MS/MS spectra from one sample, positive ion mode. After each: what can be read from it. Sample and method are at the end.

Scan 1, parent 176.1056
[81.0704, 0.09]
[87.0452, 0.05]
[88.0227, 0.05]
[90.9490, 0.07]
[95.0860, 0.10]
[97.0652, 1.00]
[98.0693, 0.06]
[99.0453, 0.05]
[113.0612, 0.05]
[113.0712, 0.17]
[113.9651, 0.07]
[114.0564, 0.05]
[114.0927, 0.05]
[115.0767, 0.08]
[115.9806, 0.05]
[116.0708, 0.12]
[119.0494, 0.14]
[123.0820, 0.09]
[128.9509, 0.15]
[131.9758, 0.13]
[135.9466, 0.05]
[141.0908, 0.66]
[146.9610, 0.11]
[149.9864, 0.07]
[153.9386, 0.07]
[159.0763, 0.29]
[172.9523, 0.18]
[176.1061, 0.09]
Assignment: Fragments with one fitting formula: 97.0652 C6H9O+, 95.0860 C7H11+, 81.0704 C6H9+. RT = 31 s

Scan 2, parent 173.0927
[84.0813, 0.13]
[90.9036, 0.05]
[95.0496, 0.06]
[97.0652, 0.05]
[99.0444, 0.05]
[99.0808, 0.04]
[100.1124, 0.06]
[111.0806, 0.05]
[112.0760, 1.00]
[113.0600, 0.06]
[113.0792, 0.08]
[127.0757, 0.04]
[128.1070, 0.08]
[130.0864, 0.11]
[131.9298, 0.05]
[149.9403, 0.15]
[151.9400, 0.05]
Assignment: Fragments: 130.0864 C6H12NO2+, 112.0760 C6H10NO+, 95.0496 C6H7O+, 84.0813 C5H10N+. C7H13N2O3+; most likely C7H12N2O3 as [M+H]+. No structure assigned. RT = 31 s

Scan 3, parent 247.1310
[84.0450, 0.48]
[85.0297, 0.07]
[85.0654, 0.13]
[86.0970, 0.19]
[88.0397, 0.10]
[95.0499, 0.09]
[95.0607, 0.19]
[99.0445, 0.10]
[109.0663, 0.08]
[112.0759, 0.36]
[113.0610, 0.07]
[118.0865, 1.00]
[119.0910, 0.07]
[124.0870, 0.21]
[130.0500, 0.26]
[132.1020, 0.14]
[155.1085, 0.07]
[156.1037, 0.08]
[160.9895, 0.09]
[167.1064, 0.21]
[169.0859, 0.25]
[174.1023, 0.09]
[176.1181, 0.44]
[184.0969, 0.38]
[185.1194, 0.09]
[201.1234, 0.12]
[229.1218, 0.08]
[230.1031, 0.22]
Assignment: Fragments with one fitting formula: 124.0870 C6H10N3+, 118.0865 C5H12NO2+, 112.0759 C6H10NO+, 95.0607 C5H7N2+, 84.0450 C4H6NO+. RT = 32 s

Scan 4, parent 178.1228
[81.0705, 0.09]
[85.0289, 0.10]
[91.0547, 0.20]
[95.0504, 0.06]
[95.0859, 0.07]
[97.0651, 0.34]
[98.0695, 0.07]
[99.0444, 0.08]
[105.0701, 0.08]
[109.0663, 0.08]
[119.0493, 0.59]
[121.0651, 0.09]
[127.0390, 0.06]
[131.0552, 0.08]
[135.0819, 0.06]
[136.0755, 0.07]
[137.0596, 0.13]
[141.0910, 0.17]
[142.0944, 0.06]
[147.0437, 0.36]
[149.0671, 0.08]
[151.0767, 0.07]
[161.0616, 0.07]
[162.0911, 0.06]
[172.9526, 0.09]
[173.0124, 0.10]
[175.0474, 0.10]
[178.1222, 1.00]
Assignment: Peaks explained: 119.0493 C8H7O+, 97.0651 C6H9O+, 91.0547 C7H7+. Tentative composition C11H16NO+. RT = 33 s

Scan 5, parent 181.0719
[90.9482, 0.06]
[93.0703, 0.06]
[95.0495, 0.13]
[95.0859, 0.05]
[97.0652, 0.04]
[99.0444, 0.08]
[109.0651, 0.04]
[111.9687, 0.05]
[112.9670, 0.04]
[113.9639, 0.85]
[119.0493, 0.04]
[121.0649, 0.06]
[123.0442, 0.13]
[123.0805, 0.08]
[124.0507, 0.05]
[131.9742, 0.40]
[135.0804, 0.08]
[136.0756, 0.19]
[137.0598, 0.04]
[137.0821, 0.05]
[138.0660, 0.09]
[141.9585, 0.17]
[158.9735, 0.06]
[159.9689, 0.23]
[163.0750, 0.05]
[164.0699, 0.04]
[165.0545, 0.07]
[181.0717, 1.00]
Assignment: Fragments: 138.0660 C6H8N3O+, 137.0821 C6H9N4+, 124.0507 C5H6N3O+, 99.0444 C5H7O2+. Tentative composition C7H9N4O2+. Some main peaks are unassigned, so the spectrum may be mixed. RT = 34 s

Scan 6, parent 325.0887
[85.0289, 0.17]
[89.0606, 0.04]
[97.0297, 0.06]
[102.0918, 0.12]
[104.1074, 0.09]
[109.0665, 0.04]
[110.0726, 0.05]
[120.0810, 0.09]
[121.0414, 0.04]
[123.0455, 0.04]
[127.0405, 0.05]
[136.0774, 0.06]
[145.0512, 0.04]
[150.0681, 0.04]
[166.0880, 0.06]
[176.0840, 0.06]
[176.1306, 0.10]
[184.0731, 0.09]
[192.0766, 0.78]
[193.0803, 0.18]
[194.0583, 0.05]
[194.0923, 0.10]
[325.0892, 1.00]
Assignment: Fragments with one fitting formula: 145.0512 C7H5N4+, 120.0810 C8H10N+, 104.1074 C5H14NO+, 102.0918 C5H12NO+, 85.0289 C4H5O2+. RT = 34 s

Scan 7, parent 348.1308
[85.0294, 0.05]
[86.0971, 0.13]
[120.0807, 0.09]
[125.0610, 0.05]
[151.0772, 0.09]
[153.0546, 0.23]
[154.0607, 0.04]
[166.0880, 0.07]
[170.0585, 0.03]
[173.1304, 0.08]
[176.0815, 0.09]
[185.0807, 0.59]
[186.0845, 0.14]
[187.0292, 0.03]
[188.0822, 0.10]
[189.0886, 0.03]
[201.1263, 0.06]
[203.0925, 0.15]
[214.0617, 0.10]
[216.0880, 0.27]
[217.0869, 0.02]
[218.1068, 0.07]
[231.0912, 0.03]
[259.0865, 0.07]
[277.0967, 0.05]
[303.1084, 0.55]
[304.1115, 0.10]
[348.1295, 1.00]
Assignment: Peaks explained: 303.1084 C14H15N4O4+, 216.0880 C10H10N5O+, 185.0807 C9H13O4+. C15H18N5O5+; most likely C15H17N5O5 as [M+H]+. No structure assigned. RT = 35 s.
Chance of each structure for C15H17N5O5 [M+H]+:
Kinetin Riboside, OCC1OC(n2cnc3c(NCc4ccco4)ncnc32)C(O)C1O: 0.20
none of these: 0.80

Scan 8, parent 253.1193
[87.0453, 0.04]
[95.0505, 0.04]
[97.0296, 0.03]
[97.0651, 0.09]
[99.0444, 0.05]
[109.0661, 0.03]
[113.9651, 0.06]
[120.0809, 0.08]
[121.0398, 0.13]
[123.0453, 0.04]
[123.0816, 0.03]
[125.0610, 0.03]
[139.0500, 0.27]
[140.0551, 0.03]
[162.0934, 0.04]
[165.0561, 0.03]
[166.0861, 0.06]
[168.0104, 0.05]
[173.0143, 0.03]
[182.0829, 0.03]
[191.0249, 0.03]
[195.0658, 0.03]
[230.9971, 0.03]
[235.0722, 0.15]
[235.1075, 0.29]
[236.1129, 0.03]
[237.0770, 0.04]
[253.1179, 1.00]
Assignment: Fragments: 235.1075 C12H15N2O3+, 139.0500 C6H7N2O2+. Tentative composition C12H17N2O4+. RT = 35 s

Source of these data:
Source given for the study: environmental samples
Instrument: Q-Exactive
Preparation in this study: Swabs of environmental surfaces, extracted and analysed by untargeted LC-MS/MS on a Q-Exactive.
Setting: human habitat
Material: environmental swab
Data set: MS Human Habitat Group 2
MassIVE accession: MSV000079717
